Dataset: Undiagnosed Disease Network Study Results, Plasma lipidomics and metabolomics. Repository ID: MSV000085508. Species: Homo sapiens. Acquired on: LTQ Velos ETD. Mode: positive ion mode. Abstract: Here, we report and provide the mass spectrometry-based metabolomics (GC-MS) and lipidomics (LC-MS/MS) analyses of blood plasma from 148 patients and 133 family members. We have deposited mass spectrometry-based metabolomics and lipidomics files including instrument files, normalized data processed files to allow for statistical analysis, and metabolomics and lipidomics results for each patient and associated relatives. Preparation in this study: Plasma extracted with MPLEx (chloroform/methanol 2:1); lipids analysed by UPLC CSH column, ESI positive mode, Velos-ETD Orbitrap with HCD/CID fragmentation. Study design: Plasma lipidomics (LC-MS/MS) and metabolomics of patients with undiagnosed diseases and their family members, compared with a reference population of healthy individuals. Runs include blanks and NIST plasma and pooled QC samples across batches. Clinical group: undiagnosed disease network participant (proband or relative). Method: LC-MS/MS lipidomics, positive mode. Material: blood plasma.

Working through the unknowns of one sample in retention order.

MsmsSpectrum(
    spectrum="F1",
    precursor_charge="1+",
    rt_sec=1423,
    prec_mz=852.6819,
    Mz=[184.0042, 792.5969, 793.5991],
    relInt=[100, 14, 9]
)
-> Best ion formula, uncertain: C50H95NO7P+. A better scan would help confirm this.

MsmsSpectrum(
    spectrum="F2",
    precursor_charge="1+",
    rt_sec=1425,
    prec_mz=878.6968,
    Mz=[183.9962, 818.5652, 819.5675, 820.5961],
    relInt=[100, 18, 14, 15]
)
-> Best ion formula, uncertain: C52H97NO7P+. A better scan would help confirm this.

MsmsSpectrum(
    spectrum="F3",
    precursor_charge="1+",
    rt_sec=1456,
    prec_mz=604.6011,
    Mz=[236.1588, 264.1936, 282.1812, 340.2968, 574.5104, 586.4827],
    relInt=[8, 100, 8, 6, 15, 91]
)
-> Composition C40H78NO2+; not identified further. A better scan would help confirm this. Some main peaks are unassigned, so the spectrum may be mixed.

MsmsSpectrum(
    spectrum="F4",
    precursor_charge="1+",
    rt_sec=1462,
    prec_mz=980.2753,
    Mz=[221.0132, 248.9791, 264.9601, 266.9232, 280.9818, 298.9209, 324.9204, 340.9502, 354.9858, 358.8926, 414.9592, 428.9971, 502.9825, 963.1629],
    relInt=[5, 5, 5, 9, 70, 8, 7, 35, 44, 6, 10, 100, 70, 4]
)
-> Reads as siloxane background ion. A better scan would help confirm this. Estimated probability 0.93.

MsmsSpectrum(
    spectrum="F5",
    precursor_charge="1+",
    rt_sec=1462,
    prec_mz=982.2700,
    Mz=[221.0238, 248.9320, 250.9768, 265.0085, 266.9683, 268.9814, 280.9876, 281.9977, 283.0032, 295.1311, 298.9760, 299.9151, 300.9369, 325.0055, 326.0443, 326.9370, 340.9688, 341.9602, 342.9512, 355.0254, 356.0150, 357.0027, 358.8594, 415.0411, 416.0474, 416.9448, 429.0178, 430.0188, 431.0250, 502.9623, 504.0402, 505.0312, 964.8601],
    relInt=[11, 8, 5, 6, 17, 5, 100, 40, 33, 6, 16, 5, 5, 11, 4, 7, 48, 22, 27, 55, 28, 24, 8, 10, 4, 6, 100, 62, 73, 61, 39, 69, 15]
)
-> Reads as siloxane background ion. A better scan would help confirm this. Estimated probability 0.93.

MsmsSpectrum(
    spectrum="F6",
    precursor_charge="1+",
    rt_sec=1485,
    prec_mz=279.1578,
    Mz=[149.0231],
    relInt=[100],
    label=["C8H5O3+"]
)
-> Likely formula C16H22O4 ([M+H]+, ion C16H23O4+). Class: Benzene and substituted derivatives. Estimated probability 0.90.
Structure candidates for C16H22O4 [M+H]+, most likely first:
0.29 Dibutyl phthalate, CCCCOC(=O)c1ccccc1C(=O)OCCCC
0.07 Diisobutyl phthalate, CC(C)COC(=O)c1ccccc1C(=O)OCC(C)C
0.07 Octyl hydrogen phthalate, CCCCCCCCOC(=O)c1ccccc1C(=O)O
0.57 none of these

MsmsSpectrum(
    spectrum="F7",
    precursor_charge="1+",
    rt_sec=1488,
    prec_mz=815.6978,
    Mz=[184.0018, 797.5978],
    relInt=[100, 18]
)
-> Best ion formula, uncertain: C47H96N2O6P+.

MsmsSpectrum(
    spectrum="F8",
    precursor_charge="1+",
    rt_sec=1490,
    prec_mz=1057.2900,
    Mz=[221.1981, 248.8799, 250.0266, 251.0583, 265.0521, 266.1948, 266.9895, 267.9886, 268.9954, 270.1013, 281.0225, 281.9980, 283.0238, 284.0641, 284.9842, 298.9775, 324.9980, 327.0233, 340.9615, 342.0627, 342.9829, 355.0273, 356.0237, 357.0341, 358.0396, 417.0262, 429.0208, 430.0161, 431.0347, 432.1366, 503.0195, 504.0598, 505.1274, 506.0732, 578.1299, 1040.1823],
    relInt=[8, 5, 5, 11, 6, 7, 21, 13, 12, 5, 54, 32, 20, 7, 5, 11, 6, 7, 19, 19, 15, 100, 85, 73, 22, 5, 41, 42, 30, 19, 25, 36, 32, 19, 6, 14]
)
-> Reads as siloxane background ion. A better scan would help confirm this. Estimated probability 0.93.

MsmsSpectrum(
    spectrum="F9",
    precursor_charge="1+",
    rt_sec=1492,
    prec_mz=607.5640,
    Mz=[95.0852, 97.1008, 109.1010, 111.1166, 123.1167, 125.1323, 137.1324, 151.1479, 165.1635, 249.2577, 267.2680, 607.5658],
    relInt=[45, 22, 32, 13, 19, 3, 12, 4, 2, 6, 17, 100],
    label=["C7H11+", "C7H13+", "C8H13+", "C8H15+", "C9H15+", "C9H17+", "C10H17+", "C11H19+", "C12H21+", "C18H33+", "C18H35O+", "C39H75O4+ precursor"]
)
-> Composition C39H75O4+; not identified further. Estimated probability 1.00.

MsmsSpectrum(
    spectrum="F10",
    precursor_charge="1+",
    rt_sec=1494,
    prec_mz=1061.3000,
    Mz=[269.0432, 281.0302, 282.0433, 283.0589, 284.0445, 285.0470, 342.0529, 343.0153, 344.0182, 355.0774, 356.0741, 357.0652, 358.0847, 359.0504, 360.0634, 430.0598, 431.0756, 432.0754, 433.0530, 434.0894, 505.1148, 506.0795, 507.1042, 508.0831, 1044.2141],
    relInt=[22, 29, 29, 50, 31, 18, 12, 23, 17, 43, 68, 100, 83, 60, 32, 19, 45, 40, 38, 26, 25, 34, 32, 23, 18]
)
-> Reads as siloxane background ion. A better scan would help confirm this. Estimated probability 0.92.

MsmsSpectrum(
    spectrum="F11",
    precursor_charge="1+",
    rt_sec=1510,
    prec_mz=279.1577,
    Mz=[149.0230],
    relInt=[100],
    label=["C8H5O3+"]
)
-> [M+H]+ of C16H22O4; a weak lead is Dibutyl phthalate, CCCCOC(=O)c1ccccc1C(=O)OCCCC or something close to it. Class: Benzene and substituted derivatives. Estimated probability 0.52.
Structure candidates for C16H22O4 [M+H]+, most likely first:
0.52 Dibutyl phthalate, CCCCOC(=O)c1ccccc1C(=O)OCCCC
0.07 Diisobutyl phthalate, CC(C)COC(=O)c1ccccc1C(=O)OCC(C)C
0.05 MEHP, CCCCC(CC)COC(=O)c1ccccc1C(=O)O
0.36 none of these

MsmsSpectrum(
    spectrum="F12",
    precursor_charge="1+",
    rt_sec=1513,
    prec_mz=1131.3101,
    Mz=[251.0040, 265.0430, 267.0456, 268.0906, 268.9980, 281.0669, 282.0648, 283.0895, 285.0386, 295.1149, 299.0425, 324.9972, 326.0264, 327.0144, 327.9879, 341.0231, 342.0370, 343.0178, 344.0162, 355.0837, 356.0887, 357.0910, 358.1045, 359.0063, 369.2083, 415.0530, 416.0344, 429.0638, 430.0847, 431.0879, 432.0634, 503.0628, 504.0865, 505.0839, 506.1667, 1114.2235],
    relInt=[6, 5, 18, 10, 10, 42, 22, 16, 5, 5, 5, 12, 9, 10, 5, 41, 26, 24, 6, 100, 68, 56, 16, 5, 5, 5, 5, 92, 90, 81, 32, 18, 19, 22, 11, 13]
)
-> Reads as siloxane background ion. A better scan would help confirm this. Estimated probability 0.93.

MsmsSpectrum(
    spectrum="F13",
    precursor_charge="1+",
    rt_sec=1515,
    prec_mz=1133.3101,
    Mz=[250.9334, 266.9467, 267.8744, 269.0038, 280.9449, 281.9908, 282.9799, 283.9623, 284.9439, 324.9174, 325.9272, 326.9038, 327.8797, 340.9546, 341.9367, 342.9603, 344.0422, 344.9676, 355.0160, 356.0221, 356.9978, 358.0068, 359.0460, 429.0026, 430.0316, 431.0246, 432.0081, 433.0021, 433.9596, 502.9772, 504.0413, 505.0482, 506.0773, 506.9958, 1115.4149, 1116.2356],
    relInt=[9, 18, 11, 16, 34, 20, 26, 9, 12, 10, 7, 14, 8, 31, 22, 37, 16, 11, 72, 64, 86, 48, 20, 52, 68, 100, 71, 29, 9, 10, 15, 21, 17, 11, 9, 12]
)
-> Reads as siloxane background ion. A better scan would help confirm this. Estimated probability 0.93.

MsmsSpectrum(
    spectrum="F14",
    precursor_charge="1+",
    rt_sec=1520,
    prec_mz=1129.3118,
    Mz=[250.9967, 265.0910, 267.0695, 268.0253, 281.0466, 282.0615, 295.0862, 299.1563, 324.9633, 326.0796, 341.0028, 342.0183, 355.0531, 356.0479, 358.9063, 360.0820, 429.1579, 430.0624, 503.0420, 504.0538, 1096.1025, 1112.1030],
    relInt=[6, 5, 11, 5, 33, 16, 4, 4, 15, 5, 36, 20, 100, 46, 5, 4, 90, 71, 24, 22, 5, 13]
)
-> Reads as siloxane background ion. A better scan would help confirm this. Estimated probability 0.93.

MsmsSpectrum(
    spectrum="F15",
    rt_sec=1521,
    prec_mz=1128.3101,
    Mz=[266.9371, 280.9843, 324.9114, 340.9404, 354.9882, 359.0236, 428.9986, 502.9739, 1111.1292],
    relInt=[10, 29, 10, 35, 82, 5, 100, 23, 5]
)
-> Reads as siloxane background ion. A better scan would help confirm this. Estimated probability 0.93.

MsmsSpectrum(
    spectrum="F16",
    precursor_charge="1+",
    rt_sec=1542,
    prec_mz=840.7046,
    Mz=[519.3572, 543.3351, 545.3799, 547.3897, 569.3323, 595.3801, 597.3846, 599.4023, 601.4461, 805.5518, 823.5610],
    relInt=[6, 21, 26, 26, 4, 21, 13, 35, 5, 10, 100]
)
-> Best ion formula, uncertain: C53H94NO6+. Some main peaks are unassigned, so the spectrum may be mixed.
